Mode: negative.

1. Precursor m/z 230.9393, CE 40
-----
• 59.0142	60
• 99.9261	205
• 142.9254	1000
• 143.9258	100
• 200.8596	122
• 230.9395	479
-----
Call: Likely inorganic or metal-containing ion. The spectrum may be mixed. Elutes at 7.8 min.

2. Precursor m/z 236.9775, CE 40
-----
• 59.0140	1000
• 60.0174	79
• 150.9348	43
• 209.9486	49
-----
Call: Candidate ion formulas, none certain: C7H10BrO4- (48% of fragment height). The spectrum may be mixed. Elutes at 7.9 min.

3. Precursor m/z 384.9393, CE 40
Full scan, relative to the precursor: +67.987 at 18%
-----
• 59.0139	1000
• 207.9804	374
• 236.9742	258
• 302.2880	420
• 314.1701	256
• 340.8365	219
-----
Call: Likely inorganic or metal-containing ion. A better scan would help confirm this. Elutes at 7.9 min.

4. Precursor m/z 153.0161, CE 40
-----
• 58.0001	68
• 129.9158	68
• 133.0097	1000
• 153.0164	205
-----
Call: Ion formula probably C8H3F2O-. Elutes at 8.1 min.

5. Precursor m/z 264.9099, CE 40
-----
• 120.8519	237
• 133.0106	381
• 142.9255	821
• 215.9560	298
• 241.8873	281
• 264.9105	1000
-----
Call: Likely inorganic or metal-containing ion. Elutes at 8.2 min.

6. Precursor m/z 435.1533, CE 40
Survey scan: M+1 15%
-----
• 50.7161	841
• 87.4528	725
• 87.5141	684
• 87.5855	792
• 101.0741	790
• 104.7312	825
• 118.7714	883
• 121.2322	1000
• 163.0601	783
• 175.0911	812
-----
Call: Ion formula probably C19H23N4O8-. Another ion of the same compound would help confirm this. Some main peaks are unassigned, so the spectrum may be mixed. Elutes at 8.2 min.

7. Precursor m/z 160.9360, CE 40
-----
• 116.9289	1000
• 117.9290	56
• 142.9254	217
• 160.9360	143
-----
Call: Likely inorganic or metal-containing ion. Elutes at 8.4 min.

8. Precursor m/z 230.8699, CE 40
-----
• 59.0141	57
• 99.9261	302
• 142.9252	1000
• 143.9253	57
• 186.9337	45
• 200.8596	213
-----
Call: Likely inorganic or metal-containing ion. Elutes at 8.4 min.

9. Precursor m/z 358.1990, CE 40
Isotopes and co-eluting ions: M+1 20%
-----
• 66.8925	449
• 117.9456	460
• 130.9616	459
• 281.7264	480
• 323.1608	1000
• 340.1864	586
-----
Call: Ion formula probably C16H28N3O6-. A better scan would help confirm this. Some main peaks are unassigned, so the spectrum may be mixed. Elutes at 8.6 min.

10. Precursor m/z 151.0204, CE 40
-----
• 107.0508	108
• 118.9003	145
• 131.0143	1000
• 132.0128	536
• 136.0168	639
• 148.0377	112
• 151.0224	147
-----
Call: Losses from the precursor: HF to 131.0143. The spectrum may be mixed. Elutes at 8.9 min.

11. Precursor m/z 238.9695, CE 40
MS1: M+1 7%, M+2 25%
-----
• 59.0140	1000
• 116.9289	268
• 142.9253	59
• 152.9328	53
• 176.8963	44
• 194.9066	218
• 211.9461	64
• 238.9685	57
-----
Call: Candidate ion formulas, none certain: C6H7O6S2- (45% of fragment height). If right, neutral C6H8O6S2, [M-H]-. Under C6H7O6S2-: main product ions: 152.9328 C2HO4S2-, 59.0140 C2H3O2-. Elutes at 9.0 min.

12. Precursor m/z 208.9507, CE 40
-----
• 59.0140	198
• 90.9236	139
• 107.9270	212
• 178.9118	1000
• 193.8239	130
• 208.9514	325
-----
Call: Likely inorganic or metal-containing ion. A better scan would help confirm this. Elutes at 9.3 min.

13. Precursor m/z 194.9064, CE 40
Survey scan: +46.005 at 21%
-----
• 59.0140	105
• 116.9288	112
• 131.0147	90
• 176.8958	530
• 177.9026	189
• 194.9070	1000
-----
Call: Likely inorganic or metal-containing ion. Elutes at 9.3 min.

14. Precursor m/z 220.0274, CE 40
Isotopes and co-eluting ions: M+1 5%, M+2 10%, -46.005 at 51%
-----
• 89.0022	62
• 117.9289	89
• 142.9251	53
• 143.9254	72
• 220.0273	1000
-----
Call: Likely inorganic or metal-containing ion. Elutes at 9.4 min.

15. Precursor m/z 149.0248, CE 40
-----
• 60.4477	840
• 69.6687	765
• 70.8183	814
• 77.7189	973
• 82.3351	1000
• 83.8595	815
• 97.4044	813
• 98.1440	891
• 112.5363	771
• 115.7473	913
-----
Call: Ion formula probably C8H5O3-. A better scan would help confirm this. Some main peaks are unassigned, so the spectrum may be mixed. The spectrum may be mixed. Elutes at 9.6 min.

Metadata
Source: Mus musculus
Instrument: Thermo Q Exactive HF hybrid Orbitrap
Genotype: FMR1 knockout
Material: anterior cingulate cortex
Sample: chromatography: Reversed phase; Thermo Hypersil GOLD aQ (100 x 2.1mm,1.9um); sample source: Anterior Cingulate Cortex; treatment: KO
Title: Metabolic analysis of Anterior Cingulate Cortex in two Autism Spectrum Disorder mouse models
